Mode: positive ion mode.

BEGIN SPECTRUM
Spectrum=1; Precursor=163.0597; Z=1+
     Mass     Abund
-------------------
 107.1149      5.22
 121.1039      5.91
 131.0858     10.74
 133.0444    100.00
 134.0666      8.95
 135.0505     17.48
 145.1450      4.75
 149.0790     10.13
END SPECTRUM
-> Best ion formula, uncertain: C6H11O5+. This scan alone may not settle the call. Much of the strong signal is not assigned to this ion. tR 10.5 min.

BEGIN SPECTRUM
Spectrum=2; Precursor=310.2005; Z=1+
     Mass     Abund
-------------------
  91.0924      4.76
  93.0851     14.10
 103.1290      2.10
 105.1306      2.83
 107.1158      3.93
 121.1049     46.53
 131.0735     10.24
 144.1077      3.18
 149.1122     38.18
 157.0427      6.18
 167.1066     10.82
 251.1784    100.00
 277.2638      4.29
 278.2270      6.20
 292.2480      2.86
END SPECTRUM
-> The ion is C15H29NNaO4+. Another ion of the same compound would help confirm this. Much of the strong signal is not assigned to this ion. tR 10.4 min.

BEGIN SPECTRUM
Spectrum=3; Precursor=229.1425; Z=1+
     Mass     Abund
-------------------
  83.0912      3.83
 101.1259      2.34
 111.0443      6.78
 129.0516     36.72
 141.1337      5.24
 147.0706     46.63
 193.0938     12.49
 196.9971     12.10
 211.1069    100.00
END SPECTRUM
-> The ion is C12H21O4+. This scan alone may not settle the call. Much of the strong signal is not assigned to this ion. tR 9.2 min.

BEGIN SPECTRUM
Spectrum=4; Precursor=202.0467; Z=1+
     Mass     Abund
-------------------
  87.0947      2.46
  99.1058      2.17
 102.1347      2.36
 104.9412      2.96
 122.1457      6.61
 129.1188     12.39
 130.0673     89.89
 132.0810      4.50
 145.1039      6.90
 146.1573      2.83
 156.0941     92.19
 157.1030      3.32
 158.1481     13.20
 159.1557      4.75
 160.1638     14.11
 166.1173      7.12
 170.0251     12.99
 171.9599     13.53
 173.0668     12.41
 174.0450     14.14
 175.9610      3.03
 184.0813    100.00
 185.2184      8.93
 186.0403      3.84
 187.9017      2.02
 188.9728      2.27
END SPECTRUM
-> Best ion formula, uncertain: C9H9NNaO3+. Another ion of the same compound would help confirm this. Much of the strong signal is not assigned to this ion. tR 9.5 min.

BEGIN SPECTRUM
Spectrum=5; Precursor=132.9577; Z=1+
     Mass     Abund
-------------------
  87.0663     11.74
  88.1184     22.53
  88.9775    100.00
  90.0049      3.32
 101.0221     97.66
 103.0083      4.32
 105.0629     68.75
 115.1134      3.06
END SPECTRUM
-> Likely inorganic or metal-containing ion. This scan alone may not settle the call. Confidence 0.69. tR 10.2 min.

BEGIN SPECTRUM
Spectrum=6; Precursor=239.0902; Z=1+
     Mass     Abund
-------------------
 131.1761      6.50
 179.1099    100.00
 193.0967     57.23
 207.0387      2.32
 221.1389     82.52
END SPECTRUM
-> Best ion formula, uncertain: C12H15O5+. This scan alone may not settle the call. Much of the strong signal is not assigned to this ion. tR 10.5 min.

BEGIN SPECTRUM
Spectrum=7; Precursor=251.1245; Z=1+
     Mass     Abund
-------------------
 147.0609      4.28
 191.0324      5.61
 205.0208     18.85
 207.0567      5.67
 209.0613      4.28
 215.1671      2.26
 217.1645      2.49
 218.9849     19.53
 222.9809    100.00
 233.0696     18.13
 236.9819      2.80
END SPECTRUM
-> Best ion formula, uncertain: C12H20NaO4+. Another ion of the same compound would help confirm this. Much of the strong signal is not assigned to this ion. tR 9.3 min.

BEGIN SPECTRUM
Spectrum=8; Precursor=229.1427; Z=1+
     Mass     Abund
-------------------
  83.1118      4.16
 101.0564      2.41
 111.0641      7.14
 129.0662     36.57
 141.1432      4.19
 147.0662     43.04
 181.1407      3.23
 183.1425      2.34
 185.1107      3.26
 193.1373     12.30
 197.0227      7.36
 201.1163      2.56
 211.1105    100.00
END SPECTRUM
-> The ion is C12H21O4+. This scan alone may not settle the call. Much of the strong signal is not assigned to this ion. tR 9.8 min.

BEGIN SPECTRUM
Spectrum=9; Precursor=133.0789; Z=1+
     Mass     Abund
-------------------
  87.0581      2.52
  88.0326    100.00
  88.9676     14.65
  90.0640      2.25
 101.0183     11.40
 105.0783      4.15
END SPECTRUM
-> Best ion formula, uncertain: C5H13N2S+. This scan alone may not settle the call. Confidence 0.82. tR 9.7 min.
Structure candidates for C5H12N2S [M+H]+, most likely first: Tetramethylthiourea, CN(C)C(=S)N(C)C: 30%; N,N'-Diethylthiourea, CCNC(=S)NCC: 21%; 3-ethyl-1,1-dimethylthiourea, CCNC(=S)N(C)C: 4%; other: 45%

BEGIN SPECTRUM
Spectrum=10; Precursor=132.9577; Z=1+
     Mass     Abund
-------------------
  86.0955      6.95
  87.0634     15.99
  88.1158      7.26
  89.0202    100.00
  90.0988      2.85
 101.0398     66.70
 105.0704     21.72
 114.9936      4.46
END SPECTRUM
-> Likely inorganic or metal-containing ion. This scan alone may not settle the call. Confidence 0.64. tR 9.6 min.

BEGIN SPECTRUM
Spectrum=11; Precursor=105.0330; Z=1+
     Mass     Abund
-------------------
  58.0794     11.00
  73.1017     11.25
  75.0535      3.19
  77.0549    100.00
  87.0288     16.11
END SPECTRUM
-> Best ion formula, uncertain: C7H5O+. This scan alone may not settle the call. Much of the strong signal is not assigned to this ion. tR 9.5 min.

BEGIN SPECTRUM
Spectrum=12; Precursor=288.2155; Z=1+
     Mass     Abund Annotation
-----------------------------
  85.0332     38.75
 127.1211     17.30
 144.1055      2.84
 203.0471      7.03
 229.1794    100.00 C13H25O3+ (loss of C2H5NO)
 270.2450      3.46
END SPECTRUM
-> Best ion formula, uncertain: C15H30NO4+. This scan alone may not settle the call. Confidence 0.53. tR 10.5 min.

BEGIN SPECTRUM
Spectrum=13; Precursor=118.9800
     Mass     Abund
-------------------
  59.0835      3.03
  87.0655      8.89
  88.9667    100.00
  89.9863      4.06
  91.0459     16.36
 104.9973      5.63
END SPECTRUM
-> Likely inorganic or metal-containing ion. This scan alone may not settle the call. Confidence 0.78. tR 10.0 min.

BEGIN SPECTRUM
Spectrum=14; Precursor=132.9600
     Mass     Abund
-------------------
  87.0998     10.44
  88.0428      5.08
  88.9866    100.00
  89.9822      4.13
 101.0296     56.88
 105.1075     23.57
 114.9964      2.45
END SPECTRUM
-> Likely inorganic or metal-containing ion. This scan alone may not settle the call. Confidence 0.78. tR 9.5 min.

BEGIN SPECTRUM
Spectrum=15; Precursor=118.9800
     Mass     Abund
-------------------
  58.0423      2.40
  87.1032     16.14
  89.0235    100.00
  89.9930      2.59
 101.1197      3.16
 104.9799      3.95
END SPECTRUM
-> Likely inorganic or metal-containing ion. This scan alone may not settle the call. Confidence 0.78. tR 9.2 min.

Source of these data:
Sample origin: Homo sapiens
Acquired on: LTQ Orbitrap Velos (Thermo Scientific)
Sample: material: maternal plasma
Dataset: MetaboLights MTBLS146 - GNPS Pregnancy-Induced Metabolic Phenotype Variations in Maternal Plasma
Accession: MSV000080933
